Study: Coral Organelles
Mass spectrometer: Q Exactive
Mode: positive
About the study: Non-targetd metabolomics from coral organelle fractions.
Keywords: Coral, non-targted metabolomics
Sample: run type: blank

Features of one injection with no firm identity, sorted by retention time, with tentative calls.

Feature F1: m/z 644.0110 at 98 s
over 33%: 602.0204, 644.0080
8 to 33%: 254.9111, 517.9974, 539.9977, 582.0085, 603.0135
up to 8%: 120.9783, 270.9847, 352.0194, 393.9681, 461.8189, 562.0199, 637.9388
Likely inorganic or metal-containing ion.

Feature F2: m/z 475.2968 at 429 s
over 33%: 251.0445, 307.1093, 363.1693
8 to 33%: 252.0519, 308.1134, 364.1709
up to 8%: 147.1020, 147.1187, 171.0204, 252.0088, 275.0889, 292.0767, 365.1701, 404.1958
The ion is C28H44O4P+. A better scan would help confirm this.

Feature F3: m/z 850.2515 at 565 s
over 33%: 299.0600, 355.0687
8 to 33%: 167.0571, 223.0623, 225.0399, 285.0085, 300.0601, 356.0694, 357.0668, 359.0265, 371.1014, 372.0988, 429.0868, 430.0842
Likely siloxane background ion.

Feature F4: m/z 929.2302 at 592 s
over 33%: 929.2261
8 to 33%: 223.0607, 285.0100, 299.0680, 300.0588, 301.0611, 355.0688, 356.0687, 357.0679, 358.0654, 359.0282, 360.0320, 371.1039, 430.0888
Likely siloxane background ion.

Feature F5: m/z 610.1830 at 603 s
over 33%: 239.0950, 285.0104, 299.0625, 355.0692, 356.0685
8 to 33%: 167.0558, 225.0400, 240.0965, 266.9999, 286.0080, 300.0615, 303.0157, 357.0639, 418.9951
Likely siloxane background ion. A better scan would help confirm this.

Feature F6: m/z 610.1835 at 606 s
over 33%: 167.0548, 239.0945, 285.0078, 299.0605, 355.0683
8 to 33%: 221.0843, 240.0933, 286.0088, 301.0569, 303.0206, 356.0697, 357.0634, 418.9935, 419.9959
Likely siloxane background ion.

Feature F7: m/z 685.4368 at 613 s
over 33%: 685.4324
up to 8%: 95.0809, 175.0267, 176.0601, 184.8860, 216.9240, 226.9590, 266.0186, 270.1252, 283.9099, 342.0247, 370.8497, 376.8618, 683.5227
The ion is C42H63NaO4P+. This ion alone may not settle the call.

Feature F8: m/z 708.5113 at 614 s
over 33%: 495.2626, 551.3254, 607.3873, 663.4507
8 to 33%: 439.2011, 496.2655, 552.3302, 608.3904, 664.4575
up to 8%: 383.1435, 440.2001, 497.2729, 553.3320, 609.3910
Formula candidates: C37H76NO7P2+ (66% of fragment height).

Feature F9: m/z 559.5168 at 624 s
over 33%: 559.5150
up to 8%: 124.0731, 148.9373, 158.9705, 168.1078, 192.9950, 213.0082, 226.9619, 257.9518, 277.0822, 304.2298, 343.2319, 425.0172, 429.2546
The ion is C34H68N2NaO2+. This ion alone may not settle the call.

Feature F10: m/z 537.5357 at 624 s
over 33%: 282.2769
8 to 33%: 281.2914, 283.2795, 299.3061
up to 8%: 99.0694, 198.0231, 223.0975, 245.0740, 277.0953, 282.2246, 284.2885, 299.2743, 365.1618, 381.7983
The ion is C34H69N2O2+. A better scan would help confirm this.

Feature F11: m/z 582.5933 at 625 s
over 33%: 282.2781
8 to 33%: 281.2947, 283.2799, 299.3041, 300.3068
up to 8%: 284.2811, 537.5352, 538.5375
Ion formula probably C36H76N3O2+.

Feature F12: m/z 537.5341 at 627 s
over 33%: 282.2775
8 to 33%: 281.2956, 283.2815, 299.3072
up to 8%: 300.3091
The ion is C34H69N2O2+. A better scan would help confirm this.

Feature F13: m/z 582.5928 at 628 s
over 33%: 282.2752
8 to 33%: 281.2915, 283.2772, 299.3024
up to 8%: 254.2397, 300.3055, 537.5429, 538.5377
Ion formula probably C36H76N3O2+. A better scan would help confirm this. Much of the strong signal is not assigned to this ion.

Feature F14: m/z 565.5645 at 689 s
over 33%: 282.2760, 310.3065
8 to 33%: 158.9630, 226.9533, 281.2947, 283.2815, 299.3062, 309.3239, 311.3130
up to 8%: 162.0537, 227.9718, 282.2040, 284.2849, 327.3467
The ion is C36H73N2O2+. A better scan would help confirm this. Much of the strong signal is not assigned to this ion.

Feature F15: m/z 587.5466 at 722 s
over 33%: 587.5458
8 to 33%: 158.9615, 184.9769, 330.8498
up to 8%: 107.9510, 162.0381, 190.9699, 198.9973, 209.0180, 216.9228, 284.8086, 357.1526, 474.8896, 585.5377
Likely inorganic or metal-containing ion.
